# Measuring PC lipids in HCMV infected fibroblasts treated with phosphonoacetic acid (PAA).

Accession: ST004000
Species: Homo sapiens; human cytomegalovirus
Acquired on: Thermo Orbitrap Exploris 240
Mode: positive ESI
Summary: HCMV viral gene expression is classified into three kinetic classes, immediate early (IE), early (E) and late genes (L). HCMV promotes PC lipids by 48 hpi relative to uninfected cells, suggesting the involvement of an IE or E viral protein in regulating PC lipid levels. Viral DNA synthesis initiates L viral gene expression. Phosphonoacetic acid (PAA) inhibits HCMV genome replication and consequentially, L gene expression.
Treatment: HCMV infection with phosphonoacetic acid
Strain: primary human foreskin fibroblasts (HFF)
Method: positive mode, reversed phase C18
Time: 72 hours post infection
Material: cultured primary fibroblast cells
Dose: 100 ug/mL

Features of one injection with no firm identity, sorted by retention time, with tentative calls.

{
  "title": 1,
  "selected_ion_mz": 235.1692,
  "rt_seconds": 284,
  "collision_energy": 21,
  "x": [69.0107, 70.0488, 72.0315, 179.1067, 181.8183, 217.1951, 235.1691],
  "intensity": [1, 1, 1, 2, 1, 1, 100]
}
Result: Ion formula probably C15H23O2+.

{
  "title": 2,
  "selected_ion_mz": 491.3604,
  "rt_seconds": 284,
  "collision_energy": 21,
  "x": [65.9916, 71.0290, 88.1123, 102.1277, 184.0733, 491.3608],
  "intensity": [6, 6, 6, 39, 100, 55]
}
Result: No formula scored well. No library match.

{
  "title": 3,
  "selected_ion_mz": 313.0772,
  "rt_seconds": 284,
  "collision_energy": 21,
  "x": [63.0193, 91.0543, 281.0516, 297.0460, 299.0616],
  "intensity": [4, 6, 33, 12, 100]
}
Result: Mass differences fit CH4O to 281.0516. No formula scored well. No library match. The spectrum may be mixed.

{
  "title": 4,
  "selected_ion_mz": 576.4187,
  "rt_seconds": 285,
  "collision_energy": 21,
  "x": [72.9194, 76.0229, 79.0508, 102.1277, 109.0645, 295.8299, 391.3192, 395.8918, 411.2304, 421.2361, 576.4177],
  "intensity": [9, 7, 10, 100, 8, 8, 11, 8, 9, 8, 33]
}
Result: No formula scored well. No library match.

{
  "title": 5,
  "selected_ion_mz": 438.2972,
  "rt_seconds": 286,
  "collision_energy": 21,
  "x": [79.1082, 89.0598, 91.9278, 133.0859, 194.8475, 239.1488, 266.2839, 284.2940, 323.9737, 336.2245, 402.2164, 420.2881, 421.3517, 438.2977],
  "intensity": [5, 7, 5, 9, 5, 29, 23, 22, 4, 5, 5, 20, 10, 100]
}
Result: Ion formula C21H45NO6P+; adduct and structure open. Likely class: Glycerophospholipids. Confidence 1.00.
Annotated peaks: 266.2839 C18H36N+ loss of C3H9O6P; 284.2940 C18H38NO+ loss of C3H7O5P; 420.2881 C21H43NO5P+ loss of H2O; 438.2977 C21H45NO6P+ precursor

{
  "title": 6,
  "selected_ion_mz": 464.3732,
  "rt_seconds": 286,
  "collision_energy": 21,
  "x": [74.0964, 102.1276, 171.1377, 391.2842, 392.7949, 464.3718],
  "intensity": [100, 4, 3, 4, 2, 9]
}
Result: Ion formula probably C28H50NO4+. Confidence 0.78.
Annotated peaks: 74.0964 C4H12N+; 464.3718 C28H50NO4+ precursor

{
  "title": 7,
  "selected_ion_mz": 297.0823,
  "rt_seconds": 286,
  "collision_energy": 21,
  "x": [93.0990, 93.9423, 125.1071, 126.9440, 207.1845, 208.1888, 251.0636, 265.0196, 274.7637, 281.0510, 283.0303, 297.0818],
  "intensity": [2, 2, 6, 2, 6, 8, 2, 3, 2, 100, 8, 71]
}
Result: Likely siloxane background ion. A better scan would help confirm this. Confidence 0.93.

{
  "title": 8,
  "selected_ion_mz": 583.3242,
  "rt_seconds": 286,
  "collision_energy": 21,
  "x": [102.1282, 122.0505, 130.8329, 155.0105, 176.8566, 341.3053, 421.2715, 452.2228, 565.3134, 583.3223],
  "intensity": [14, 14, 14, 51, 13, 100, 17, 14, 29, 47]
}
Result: Likely the lipid LPI 18:0 (C27H53O12P, [M+H-H2O]+). Confidence 0.80.
Annotated peaks: 155.0105 C3H8O5P+; 341.3053 C21H41O3+; 421.2715 C21H42O6P+ loss of C6H10O5; 565.3134 C27H50O10P+ loss of H2O; 583.3223 C27H52O11P+ precursor

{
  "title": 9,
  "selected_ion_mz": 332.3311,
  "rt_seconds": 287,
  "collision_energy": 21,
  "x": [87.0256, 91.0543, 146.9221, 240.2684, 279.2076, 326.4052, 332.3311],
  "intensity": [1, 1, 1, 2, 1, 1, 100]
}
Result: [M]+ of C23H42N; a weak lead is Benzyl-dimethyl-tetradecylammonium, CCCCCCCCCCCCCC[N+](C)(C)Cc1ccccc1 or something close to it. Likely class: Benzene and substituted derivatives. Confidence 0.61.
Annotated peaks: 91.0543 C7H7+; 240.2684 C16H34N+ loss of C7H8; 332.3311 C23H42N+ precursor
Chance of each structure: Benzyl-dimethyl-tetradecylammonium, CCCCCCCCCCCCCC[N+](C)(C)Cc1ccccc1 as [M]+: 0.61; N-benzylhexadecan-1-amine, CCCCCCCCCCCCCCCCNCc1ccccc1 as [M+H]+: 0.06; N-benzyl-14-methylpentadecan-1-amine, CC(C)CCCCCCCCCCCCCNCc1ccccc1 as [M+H]+: 0.06; not listed: 0.27

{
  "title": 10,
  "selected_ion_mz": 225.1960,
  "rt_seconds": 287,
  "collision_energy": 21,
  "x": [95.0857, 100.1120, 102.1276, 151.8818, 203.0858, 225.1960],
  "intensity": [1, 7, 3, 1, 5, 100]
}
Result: Ion formula probably C13H25N2O+. Confidence 0.72.
Annotated peaks: 95.0857 C7H11+ loss of C6H14N2O; 100.1120 C6H14N+ loss of C7H11NO; 102.1276 C6H16N+ loss of C7H9NO; 225.1960 C13H25N2O+ precursor
Chance of each structure for C13H24N2O [M+H]+: Dicyclohexylurea, O=C(NC1CCCCC1)NC1CCCCC1: 0.21; not listed: 0.79

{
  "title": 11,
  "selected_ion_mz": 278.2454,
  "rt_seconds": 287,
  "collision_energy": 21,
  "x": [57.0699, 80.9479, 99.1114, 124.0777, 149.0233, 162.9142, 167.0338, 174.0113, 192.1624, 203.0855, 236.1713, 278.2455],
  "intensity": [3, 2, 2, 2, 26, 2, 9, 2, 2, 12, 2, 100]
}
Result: Ion formula C16H33NNaO+; adduct and structure open. Another ion of the same compound would help confirm this.

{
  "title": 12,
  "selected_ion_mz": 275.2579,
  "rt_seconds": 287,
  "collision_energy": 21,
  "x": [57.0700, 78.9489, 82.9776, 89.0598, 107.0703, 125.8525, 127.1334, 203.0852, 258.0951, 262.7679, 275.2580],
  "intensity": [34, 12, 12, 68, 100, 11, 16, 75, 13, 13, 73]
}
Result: Likely 2-(2-dodecoxyethoxy)ethanol, CCCCCCCCCCCCOCCOCCO or a close isomer (C16H34O3, [M+H]+). Likely class: Organooxygen compounds. A better scan would help confirm this. Confidence 0.73.
Annotated peaks: 57.0700 C4H9+; 107.0703 C4H11O3+ loss of C12H24; 275.2580 C16H35O3+ precursor
Chance of each structure for C16H34O3 [M+H]+: 2-(2-dodecoxyethoxy)ethanol, CCCCCCCCCCCCOCCOCCO: 0.73; not listed: 0.27

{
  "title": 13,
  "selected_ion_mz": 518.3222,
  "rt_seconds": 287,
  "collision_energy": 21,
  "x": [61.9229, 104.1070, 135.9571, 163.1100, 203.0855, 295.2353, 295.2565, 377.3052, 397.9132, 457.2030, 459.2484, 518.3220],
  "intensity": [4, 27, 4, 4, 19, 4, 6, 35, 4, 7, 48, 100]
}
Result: A weak lead: LPC 16:0, C24H50NO7P, [M+Na]+. Confidence 0.64.
Annotated peaks: 104.1070 C5H14NO+; 163.1100 C9H16NaO+; 459.2484 C21H41NaO7P+ loss of C3H9N; 518.3220 C24H50NNaO7P+ precursor

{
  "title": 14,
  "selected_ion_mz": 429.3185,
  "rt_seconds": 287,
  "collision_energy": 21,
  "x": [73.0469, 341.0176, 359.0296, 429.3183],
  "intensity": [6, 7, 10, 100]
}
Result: Likely siloxane background ion. Confidence 0.95. The spectrum may be mixed.

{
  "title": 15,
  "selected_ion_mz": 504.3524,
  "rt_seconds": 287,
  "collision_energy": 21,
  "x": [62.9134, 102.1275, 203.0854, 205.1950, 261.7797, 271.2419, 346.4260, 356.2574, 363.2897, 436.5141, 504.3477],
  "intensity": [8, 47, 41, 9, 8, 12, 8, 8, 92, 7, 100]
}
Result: Tentative formulas, best first: C26H50NO8+, score 0.77. Under C26H50NO8+: main product ions: 363.2897 C23H39O3+, 356.2574 C23H34NO2+, 271.2419 C20H31+, 205.1950 C15H25+, 203.0854 C16H11+, 102.1275 C6H16N+. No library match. The spectrum may be mixed.
